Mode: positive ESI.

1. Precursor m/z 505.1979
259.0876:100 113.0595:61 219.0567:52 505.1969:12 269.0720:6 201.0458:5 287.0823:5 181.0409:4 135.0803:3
Candidate ion formulas, none certain: C26H34O8P+, score 0.51. If C26H34O8P+: fragment formulas: 287.0823 C16H16O3P+, 113.0595 C6H9O2+. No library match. Retention 3.9 min.

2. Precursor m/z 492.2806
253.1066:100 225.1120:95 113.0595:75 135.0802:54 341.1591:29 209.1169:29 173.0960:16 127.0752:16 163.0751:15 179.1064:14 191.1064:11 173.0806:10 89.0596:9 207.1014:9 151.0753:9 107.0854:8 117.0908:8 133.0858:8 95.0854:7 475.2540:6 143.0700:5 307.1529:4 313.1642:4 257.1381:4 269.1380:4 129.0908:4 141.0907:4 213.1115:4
Tentative composition C23H42NO10+. The call may need more than this one scan. Retention 4.0 min.
Fragment ions: 89.0596 C4H9O2+ | 95.0854 C7H11+ | 107.0854 C8H11+ | 113.0595 C6H9O2+ | 117.0908 C6H13O2+ | 127.0752 C7H11O2+ | 129.0908 C7H13O2+ | 133.0858 C6H13O3+ | 135.0802 C9H11O+ | 143.0700 C7H11O3+ | 151.0753 C9H11O2+ | 163.0751 C10H11O2+ | 173.0806 C8H13O4+ | 173.0960 C12H13O+ | 179.1064 C11H15O2+ | 191.1064 C12H15O2+ | 207.1014 C12H15O3+ | 209.1169 C12H17O3+ | 225.1120 C12H17O4+ | 253.1066 C13H17O5+ | 257.1381 C13H21O5+ | 269.1380 C14H21O5+ | 313.1642 C16H25O6+ | 475.2540 C23H39O10+
Ranked candidates for C23H38O10 [M+NH4]+: 0.43 O=C(OCCOCCOCCOCCOCCOCCOCCOCCO)c1ccccc1 | 0.57 not listed

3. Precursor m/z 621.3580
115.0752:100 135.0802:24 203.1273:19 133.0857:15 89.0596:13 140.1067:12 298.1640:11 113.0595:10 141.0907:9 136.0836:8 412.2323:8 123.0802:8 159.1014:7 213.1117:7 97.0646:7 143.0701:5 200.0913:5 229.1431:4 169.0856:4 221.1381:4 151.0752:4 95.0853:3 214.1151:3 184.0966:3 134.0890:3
By mass alone: 159.1014 C8H15O3+, 141.0907 C8H13O2+, 140.1067 C8H14NO+, 135.0802 C9H11O+, 133.0857 C6H13O3+, 123.0802 C8H11O+, 115.0752 C6H11O2+, 113.0595 C6H9O2+, 97.0646 C6H9O+, 89.0596 C4H9O2+. Candidate ion formulas, none certain: C29H53N2O12+, score 0.40. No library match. Retention 4.5 min.

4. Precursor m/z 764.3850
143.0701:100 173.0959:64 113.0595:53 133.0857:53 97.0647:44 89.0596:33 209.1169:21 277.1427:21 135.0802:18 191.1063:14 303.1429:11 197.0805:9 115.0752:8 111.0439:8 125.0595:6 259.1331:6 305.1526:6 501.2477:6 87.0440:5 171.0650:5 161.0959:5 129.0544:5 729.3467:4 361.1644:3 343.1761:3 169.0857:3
By mass alone: 143.0701 C7H11O3+, 135.0802 C9H11O+, 133.0857 C6H13O3+, 125.0595 C7H9O2+, 115.0752 C6H11O2+, 113.0595 C6H9O2+, 111.0439 C6H7O2+, 97.0647 C6H9O+, 89.0596 C4H9O2+, 87.0440 C4H7O2+. No confident formula. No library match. Retention 4.5 min.

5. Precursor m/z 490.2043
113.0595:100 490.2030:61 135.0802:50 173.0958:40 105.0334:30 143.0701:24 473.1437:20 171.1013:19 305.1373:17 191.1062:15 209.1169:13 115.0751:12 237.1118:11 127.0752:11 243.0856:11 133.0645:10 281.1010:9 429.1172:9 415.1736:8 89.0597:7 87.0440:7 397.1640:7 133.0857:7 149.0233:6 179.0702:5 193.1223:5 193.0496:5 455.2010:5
By mass alone: 171.1013 C9H15O3+, 143.0701 C7H11O3+, 135.0802 C9H11O+, 133.0857 C6H13O3+, 127.0752 C7H11O2+, 115.0751 C6H11O2+, 113.0595 C6H9O2+, 89.0597 C4H9O2+, 87.0440 C4H7O2+. Candidate ion formulas, none certain: C23H33NNaO9+, score 0.22. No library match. Retention 4.3 min.

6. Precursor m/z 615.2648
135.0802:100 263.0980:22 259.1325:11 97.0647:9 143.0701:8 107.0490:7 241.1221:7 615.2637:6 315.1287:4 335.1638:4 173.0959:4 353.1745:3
By mass alone: 143.0701 C7H11O3+, 135.0802 C9H11O+, 107.0490 C7H7O+, 97.0647 C6H9O+. Candidate ion formulas, none certain: C30H39N4O10+, score 0.13. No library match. Retention 4.5 min.

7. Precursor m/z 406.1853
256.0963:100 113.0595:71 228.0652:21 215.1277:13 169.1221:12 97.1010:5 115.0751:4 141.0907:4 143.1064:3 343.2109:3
Tentative composition C21H28NO7+. Retention 4.1 min.
Fragment ions: 97.1010 C7H13+ | 113.0595 C6H9O2+ | 115.0751 C6H11O2+ | 169.1221 C10H17O2+ | 215.1277 C11H19O4+ | 228.0652 C13H10NO3+ | 256.0963 C15H14NO3+

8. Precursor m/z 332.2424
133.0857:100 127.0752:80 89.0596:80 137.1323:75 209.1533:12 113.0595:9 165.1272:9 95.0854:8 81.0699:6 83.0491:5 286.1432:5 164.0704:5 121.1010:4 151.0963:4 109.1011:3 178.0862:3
Tentative composition C17H34NO5+. Retention 4.3 min.
Fragment ions: 81.0699 C6H9+ | 83.0491 C5H7O+ | 95.0854 C7H11+ | 113.0595 C6H9O2+ | 127.0752 C7H11O2+ | 137.1323 C10H17+ | 164.0704 C9H10NO2+ | 165.1272 C11H17O+

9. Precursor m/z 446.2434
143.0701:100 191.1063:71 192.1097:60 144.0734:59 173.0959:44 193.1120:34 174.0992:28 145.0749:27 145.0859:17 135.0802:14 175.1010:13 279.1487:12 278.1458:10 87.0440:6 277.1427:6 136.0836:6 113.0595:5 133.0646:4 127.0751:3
By mass alone: 145.0859 C7H13O3+, 143.0701 C7H11O3+, 135.0802 C9H11O+, 87.0440 C4H7O2+. No confident formula. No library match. Retention 4.8 min.

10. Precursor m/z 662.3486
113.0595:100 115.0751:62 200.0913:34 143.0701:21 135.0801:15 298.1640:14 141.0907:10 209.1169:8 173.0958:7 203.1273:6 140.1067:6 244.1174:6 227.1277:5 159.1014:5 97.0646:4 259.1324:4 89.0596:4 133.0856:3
By mass alone: 143.0701 C7H11O3+, 141.0907 C8H13O2+, 140.1067 C8H14NO+, 135.0801 C9H11O+, 115.0751 C6H11O2+, 113.0595 C6H9O2+. Candidate ion formulas, none certain: C30H52N3O13+, score 0.11. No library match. Retention 4.7 min.

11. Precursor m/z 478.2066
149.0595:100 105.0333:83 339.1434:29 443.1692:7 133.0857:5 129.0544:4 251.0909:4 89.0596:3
Candidate ion formulas, none certain: C24H32NO9+, score 0.85. The first would be C24H28O9 as [M+NH4]+. If C24H32NO9+: peaks explained: 443.1692 C24H27O8+, 339.1434 C17H23O7+, 149.0595 C9H9O2+, 133.0857 C6H13O3+, 129.0544 C6H9O3+, 105.0333 C7H5O+. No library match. Retention 4.4 min.

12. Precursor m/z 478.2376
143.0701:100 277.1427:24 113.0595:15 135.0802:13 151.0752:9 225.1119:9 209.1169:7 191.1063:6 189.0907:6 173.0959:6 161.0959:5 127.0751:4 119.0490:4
By mass alone: 143.0701 C7H11O3+, 135.0802 C9H11O+, 113.0595 C6H9O2+. Candidate ion formulas, none certain: C22H41NO6PS+, score 0.10. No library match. Retention 3.9 min.

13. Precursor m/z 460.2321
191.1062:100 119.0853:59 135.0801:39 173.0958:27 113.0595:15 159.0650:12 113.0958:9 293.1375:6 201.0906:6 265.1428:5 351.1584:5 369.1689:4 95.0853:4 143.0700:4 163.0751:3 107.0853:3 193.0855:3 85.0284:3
Tentative composition C25H34NO7+. Retention 4.5 min.
Fragment ions: 113.0595 C6H9O2+ | 113.0958 C7H13O+ | 119.0853 C9H11+ | 135.0801 C9H11O+ | 159.0650 C7H11O4+ | 173.0958 C12H13O+ | 191.1062 C12H15O2+ | 201.0906 C13H13O2+ | 265.1428 C15H21O4+ | 293.1375 C16H21O5+ | 351.1584 C22H23O4+ | 369.1689 C22H25O5+
Ranked candidates for C25H30O7 [M+NH4]+: 0.13 CC(=O)OCC(COc1ccc(C(C)(C)c2ccc(OCC3CO3)cc2)cc1)OC(C)=O | 0.07 CC(=O)OC(C)C(OC(C)=O)Oc1ccc(C(C)(C)c2ccc(OCC3CO3)cc2)cc1 | 0.80 not listed

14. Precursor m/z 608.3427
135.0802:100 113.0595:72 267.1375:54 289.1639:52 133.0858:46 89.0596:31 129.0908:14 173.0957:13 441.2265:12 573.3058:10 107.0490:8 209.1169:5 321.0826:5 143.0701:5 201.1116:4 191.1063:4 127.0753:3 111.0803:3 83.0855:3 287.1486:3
Neutral losses: H2O + NH3 to 573.3058. Candidate ion formulas, none certain: C32H50NO10+, score 0.71. The first would be C32H46O10 as [M+NH4]+. If C32H50NO10+: fragments: 573.3058 C32H45O9+, 289.1639 C14H25O6+, 267.1375 C18H19O2+, 209.1169 C12H17O3+, 201.1116 C10H17O4+, 191.1063 C12H15O2+, 173.0957 C12H13O+, 143.0701 C7H11O3+, 135.0802 C9H11O+, 133.0858 C6H13O3+, 129.0908 C7H13O2+, 113.0595 C6H9O2+, 107.0490 C7H7O+, 89.0596 C4H9O2+. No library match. Retention 4.4 min.

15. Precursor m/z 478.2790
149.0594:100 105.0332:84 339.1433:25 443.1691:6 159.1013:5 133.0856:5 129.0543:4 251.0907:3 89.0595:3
C26H40NO7+; most likely C26H36O7 as [M+NH4]+. No structure assigned. Likely class: Benzene and substituted derivatives. This scan alone may not settle the call. Retention 4.4 min.
Fragment ions: 105.0332 C7H5O+ | 129.0543 C6H9O3+ | 149.0594 C9H9O2+ | 159.1013 C8H15O3+ | 339.1433 C17H23O7+

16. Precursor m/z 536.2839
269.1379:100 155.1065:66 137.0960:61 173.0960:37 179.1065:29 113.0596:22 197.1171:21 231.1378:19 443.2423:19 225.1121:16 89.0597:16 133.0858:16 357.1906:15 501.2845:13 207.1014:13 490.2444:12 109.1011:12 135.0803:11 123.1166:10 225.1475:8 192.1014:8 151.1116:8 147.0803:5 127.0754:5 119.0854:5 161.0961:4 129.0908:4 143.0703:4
Tentative composition C28H42NO9+. Another ion of the same compound would help confirm this. Retention 4.7 min.
Fragment ions: 89.0597 C4H9O2+ | 109.1011 C8H13+ | 113.0596 C6H9O2+ | 119.0854 C9H11+ | 123.1166 C9H15+ | 127.0754 C7H11O2+ | 129.0908 C7H13O2+ | 133.0858 C6H13O3+ | 135.0803 C9H11O+ | 137.0960 C9H13O+ | 147.0803 C10H11O+ | 151.1116 C10H15O+ | 155.1065 C9H15O2+ | 161.0961 C11H13O+ | 173.0960 C12H13O+ | 179.1065 C11H15O2+ | 192.1014 C11H14NO2+ | 197.1171 C11H17O3+ | 207.1014 C12H15O3+ | 225.1121 C12H17O4+ | 225.1475 C13H21O3+ | 231.1378 C15H19O2+ | 269.1379 C14H21O5+ | 357.1906 C18H29O7+ | 443.2423 C26H35O6+ | 490.2444 C26H36NO8+

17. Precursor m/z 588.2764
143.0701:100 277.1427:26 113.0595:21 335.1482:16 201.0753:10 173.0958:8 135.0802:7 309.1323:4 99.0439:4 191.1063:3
By mass alone: 143.0701 C7H11O3+, 135.0802 C9H11O+, 113.0595 C6H9O2+. Candidate ion formulas, none certain: C29H43NNaO10+, score 0.50. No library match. Retention 4.7 min.

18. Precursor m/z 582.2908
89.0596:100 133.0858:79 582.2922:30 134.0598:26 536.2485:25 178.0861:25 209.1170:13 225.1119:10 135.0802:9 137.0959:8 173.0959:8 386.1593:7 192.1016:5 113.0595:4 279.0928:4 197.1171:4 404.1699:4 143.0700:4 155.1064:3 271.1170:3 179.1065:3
Neutral losses: C2H6O to 536.2485. Candidate ion formulas, none certain: C29H44NO11+, score 0.77. The first would be C29H40O11 as [M+NH4]+. If C29H44NO11+: main product ions: 536.2485 C27H38NO10+, 225.1119 C12H17O4+, 209.1170 C12H17O3+, 197.1171 C11H17O3+, 192.1016 C11H14NO2+, 178.0861 C10H12NO2+, 173.0959 C12H13O+, 137.0959 C9H13O+, 135.0802 C9H11O+, 133.0858 C6H13O3+, 113.0595 C6H9O2+, 89.0596 C4H9O2+. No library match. Retention 4.0 min.

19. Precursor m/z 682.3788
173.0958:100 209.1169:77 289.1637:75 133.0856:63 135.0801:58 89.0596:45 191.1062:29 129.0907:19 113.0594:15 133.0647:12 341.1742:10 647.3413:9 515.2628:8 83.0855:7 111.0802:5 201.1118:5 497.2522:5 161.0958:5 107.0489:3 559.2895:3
Candidate ion formulas, none certain: C35H56NO12+, score 0.74. The first would be C35H52O12 as [M+NH4]+. If C35H56NO12+: peaks explained: 647.3413 C35H51O11+, 341.1742 C21H25O4+, 289.1637 C14H25O6+, 209.1169 C12H17O3+, 201.1118 C10H17O4+, 191.1062 C12H15O2+, 173.0958 C12H13O+, 161.0958 C11H13O+, 135.0801 C9H11O+, 133.0856 C6H13O3+, 133.0647 C9H9O+, 129.0907 C7H13O2+, 113.0594 C6H9O2+, 111.0802 C7H11O+, 89.0596 C4H9O2+, 83.0855 C6H11+. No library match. Retention 4.0 min.

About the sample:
Sample origin: Homo sapiens
Instrument: Q Exactive
Preparation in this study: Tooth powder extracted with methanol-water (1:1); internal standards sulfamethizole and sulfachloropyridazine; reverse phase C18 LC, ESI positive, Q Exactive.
Material: tooth powder
Clinical group: no disease reported
Extract: methanol-water (1:1)
Method: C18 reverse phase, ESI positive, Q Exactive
Dataset: phase2 1000 teeth
